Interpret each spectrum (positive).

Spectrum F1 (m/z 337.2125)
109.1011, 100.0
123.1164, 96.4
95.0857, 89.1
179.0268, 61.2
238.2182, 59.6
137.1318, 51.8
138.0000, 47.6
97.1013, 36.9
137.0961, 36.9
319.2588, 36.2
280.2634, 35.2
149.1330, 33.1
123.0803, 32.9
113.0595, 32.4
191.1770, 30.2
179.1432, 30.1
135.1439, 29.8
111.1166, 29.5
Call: Fragments with one fitting formula: 149.1330 C11H17+, 123.1164 C9H15+, 111.1166 C8H15+, 109.1011 C8H13+, 97.1013 C7H13+, 95.0857 C7H11+. Tentative formulas, best first: C18H29N2O4+ (score 0.12, explains 64%). Observed at 80.5 min.

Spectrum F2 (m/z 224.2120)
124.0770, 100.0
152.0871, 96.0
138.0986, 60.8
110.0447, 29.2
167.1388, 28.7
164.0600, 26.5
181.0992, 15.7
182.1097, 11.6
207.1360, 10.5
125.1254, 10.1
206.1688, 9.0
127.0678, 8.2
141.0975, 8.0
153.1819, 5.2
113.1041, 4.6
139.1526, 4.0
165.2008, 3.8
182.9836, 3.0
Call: Ion formula C13H26N3+; adduct and structure open. This scan alone may not settle the call. Much of the strong signal is not assigned to this ion. Observed at 80.6 min.

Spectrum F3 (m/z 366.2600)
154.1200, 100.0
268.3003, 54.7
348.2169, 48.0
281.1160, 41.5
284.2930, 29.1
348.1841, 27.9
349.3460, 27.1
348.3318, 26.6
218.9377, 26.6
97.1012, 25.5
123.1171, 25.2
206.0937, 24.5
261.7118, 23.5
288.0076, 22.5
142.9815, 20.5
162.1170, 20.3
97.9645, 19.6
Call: Fragments with one fitting formula: 123.1171 C9H15+, 97.1012 C7H13+. Observed at 80.7 min.

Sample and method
Species: Homo sapiens
MS platform: LTQ Orbitrap Velos
Study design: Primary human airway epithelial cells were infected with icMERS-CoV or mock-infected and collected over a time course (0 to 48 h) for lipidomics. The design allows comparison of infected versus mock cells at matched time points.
Time: 36 h
Treatment: mock infection
Method: lipidomics, positive mode, LTQ Orbitrap Velos, HSS T3 column
Material: primary human airway epithelial cells
Extract: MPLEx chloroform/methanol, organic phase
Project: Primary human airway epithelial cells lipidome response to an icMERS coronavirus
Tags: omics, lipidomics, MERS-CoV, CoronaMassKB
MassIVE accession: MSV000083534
